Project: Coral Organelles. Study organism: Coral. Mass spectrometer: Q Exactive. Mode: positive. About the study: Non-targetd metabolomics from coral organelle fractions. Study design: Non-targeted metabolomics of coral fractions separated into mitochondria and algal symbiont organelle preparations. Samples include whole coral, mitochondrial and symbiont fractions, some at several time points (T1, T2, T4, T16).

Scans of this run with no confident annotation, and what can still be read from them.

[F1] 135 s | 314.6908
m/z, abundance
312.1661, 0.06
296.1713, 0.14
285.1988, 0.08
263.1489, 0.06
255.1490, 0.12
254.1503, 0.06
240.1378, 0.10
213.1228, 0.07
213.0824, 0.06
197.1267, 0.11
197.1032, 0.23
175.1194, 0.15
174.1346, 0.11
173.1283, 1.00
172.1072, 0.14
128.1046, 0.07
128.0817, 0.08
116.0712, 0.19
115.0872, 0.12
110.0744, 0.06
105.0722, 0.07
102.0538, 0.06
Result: No annotation.

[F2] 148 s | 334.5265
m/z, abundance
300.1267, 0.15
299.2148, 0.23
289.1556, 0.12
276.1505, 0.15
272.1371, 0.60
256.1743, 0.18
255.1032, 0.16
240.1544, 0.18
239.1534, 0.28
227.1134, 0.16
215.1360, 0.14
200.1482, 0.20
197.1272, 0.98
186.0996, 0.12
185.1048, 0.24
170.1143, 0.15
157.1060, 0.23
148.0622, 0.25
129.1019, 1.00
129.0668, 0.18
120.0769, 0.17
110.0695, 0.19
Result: No confident match or formula.

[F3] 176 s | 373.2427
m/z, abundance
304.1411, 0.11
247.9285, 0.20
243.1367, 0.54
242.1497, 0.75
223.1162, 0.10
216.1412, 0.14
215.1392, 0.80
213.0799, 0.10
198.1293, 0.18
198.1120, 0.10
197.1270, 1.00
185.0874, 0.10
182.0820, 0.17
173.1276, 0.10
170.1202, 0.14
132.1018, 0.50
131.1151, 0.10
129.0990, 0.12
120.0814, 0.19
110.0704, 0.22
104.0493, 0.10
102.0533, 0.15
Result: Low-mass fragments fit 132.1018 C6H14NO2+, 120.0814 C8H10N+, 104.0493 C7H6N+. Often a marker: 120.0814 (phenylalanine immonium); isomers are possible.
